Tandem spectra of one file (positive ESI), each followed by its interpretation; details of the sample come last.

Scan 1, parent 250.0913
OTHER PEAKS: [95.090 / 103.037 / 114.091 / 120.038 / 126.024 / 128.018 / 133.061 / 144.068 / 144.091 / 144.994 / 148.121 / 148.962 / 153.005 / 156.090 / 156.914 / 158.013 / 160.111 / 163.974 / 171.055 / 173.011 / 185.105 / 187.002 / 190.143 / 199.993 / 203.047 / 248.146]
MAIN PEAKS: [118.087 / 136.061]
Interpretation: Likely formula C10H11N5O3 ([M+H]+, ion C10H12N5O3+). This scan alone may not settle the call. Estimated probability 0.80. It comes off at 0.5 min.
Possible structures for C10H11N5O3 [M+H]+ (probability): Nc1ncnc2c1ncn2C1OC(CO)C2OC21 0.08; 2-(6-aminopurin-9-yl)-5-methylideneoxolane-3,4-diol, C=C1OC(n2cnc3c(N)ncnc32)C(O)C1O 0.05; not listed 0.87
Peaks: 153.005 = C4HN4O3+ (C6H11N lost); 136.061 = C5H6N5+ (C5H6O3 lost); 133.061 = C4H9N2O3+ (C6H3N3 lost)

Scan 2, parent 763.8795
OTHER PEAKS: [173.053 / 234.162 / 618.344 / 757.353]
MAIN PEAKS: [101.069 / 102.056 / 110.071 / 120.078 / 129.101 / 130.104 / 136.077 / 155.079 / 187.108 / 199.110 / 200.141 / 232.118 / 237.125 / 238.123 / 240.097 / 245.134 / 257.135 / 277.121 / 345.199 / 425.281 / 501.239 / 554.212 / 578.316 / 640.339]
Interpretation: By mass alone: 136.077 C8H10NO+, 101.069 C4H9N2O+. Commonly read as 136.077 (tyrosine immonium), though other structures fit. It comes off at 5.6 min.

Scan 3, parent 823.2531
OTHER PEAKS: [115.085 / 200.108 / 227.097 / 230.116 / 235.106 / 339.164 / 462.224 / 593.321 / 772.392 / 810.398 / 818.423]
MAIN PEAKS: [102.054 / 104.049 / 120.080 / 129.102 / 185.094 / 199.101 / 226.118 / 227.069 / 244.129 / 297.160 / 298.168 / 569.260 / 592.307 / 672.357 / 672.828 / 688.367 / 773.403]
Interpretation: By mass alone: 120.080 C8H10N+, 115.085 C5H11N2O+, 102.054 C4H8NO2+. Commonly read as 120.080 (phenylalanine immonium), though other structures fit. It comes off at 4.1 min.

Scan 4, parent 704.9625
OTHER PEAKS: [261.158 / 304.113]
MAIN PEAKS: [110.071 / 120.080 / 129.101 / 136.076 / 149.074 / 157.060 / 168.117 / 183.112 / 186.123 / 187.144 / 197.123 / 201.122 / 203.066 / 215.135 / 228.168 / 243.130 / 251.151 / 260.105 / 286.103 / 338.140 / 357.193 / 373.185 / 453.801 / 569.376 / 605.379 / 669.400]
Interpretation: By mass alone: 136.076 C8H10NO+. Commonly read as 136.076 (tyrosine immonium), though other structures fit. It comes off at 5.7 min.

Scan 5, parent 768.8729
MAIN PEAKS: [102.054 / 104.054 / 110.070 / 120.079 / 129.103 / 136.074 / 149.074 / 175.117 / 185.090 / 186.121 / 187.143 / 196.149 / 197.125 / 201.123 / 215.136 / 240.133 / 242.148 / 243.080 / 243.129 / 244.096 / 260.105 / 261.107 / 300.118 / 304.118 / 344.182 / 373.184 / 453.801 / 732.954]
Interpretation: By mass alone: 129.103 C6H13N2O+, 102.054 C4H8NO2+. It comes off at 5.6 min.

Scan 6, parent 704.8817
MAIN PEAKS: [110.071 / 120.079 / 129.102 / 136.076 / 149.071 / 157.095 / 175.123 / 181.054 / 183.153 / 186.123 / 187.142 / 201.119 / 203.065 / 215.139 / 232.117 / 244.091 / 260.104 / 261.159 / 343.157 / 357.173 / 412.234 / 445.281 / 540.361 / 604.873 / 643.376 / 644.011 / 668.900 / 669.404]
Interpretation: By mass alone: 136.076 C8H10NO+. Commonly read as 136.076 (tyrosine immonium), though other structures fit. It comes off at 5.4 min.

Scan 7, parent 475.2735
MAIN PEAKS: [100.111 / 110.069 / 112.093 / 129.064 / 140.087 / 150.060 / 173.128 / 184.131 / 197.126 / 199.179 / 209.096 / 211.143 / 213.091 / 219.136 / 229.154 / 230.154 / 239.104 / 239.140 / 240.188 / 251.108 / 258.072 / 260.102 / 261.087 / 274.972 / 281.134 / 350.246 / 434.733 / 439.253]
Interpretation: Losses from the precursor: 2 H2O to 439.253. By mass alone: 100.111 C6H14N+. It comes off at 3.1 min.

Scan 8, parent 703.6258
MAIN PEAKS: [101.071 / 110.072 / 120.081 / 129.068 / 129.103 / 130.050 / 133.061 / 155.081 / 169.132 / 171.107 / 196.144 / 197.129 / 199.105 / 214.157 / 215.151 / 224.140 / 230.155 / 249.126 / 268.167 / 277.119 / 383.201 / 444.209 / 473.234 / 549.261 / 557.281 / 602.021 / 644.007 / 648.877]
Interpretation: By mass alone: 120.081 C8H10N+, 101.071 C4H9N2O+. Commonly read as 120.081 (phenylalanine immonium), though other structures fit. It comes off at 4.3 min.

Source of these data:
Organism or sample type: Mus musculus
Acquired on: maXis
Preparation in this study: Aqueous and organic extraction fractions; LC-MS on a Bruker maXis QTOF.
Extract: aqueous
Title: Mouse dataset
